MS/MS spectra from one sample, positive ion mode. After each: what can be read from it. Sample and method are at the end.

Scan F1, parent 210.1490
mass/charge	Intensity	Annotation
81.0701	9	C6H9+
99.0441	9	C5H7O2+
100.0758	58	C5H10NO+
139.1231	9
146.0298	12
147.1172	11	C11H15+
150.0910	30	C9H12NO+
182.1543	9	C11H20NO+
192.1380	76	C12H18NO+
210.1486	100	C12H20NO2+ precursor
What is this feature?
Ion formula C12H20NO2+; adduct and structure open. This scan alone may not settle the call. RT 6.3 min.

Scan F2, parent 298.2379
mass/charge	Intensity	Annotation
101.0598	36	C5H9O2+
105.0336	42	C7H5O+
109.1014	21	C8H13+
149.0599	18	C9H9O2+
149.0965	20	C10H13O+
154.1227	51	C9H16NO+
163.0756	100	C10H11O2+
172.1333	70	C9H18NO2+
235.1696	22	C15H23O2+
263.2009	37	C17H27O2+
Annotation?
Tentative composition C17H32NO3+. The call may need more than this one scan. RT 9.7 min.

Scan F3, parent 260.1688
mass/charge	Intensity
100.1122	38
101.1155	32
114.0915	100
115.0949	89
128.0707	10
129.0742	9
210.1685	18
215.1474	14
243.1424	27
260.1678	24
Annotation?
Mass differences fit NH3 to 243.1424, CH3NO to 215.1474. Fragments with one fitting formula: 128.0707 C6H10NO2+, 114.0915 C6H12NO+, 100.1122 C6H14N+. No confident formula. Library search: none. RT 3.1 min.

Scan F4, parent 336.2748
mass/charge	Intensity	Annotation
81.0701	27	C6H9+
89.0599	36
95.0858	31	C7H11+
133.0863	26
151.0969	52	C6H15O4+
243.1594	100
301.1803	28
301.2169	26
319.1901	27
319.2275	37
What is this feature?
Tentative composition C17H38NO5+. The call may need more than this one scan. RT 9.7 min.
Structure candidates for C17H34O5 [M+NH4]+, most likely first: CCCCCCCCCCOCCOCCOCCOC=O (in silico), p=12%; other, p=88%

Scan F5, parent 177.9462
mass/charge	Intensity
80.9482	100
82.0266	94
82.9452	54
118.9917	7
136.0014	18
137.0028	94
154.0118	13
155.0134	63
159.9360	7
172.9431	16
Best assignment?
No confident formula. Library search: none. RT 0.6 min.

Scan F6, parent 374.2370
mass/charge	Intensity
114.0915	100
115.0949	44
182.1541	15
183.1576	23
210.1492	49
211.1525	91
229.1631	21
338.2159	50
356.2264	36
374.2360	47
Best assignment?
Tentative composition C18H33N2O6+. The selected precursor is its M+1 isotope peak. RT 4.5 min.

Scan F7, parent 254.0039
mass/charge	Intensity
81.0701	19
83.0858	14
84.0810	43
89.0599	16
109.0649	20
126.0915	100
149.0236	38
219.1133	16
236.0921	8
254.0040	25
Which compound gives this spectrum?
No confident formula. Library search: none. RT 3.7 min.

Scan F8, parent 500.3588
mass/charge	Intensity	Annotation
81.0701	18	C6H9+
87.0442	15	C4H7O2+
93.0702	16	C7H9+
95.0494	17	C6H7O+
109.1016	21	C8H13+
154.1229	100	C9H16NO+
177.1277	24	C12H17O+
211.1886	17
263.1645	16	C16H23O3+
274.2019	21	C14H28NO4+
What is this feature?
Tentative composition C27H50NO7+. RT 10.0 min.

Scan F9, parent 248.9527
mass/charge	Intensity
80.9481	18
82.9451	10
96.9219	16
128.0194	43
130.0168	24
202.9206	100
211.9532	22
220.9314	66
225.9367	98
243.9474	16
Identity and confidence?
Reads as inorganic or metal-containing ion. This scan alone may not settle the call. RT 0.8 min.

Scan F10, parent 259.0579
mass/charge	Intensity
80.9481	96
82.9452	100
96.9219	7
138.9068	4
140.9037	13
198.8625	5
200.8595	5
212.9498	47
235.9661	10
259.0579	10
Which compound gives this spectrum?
Tentative composition C12H12NaO5+. Another ion of the same compound would help confirm this. Some main peaks are unassigned, so the spectrum may be mixed. RT 0.7 min.

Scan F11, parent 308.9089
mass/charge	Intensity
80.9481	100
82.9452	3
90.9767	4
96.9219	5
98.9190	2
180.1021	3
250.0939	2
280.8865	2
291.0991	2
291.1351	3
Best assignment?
Reads as inorganic or metal-containing ion. RT 1.0 min.

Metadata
Source given for the study: environmental samples
Acquired on: Q Exactive
Study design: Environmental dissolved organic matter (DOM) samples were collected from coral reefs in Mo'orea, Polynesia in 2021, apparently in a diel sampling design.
Material: reef water dissolved organic matter
Setting: coral reef
Dataset: Moorea2021 Diel PearlJam Recharge
Accession: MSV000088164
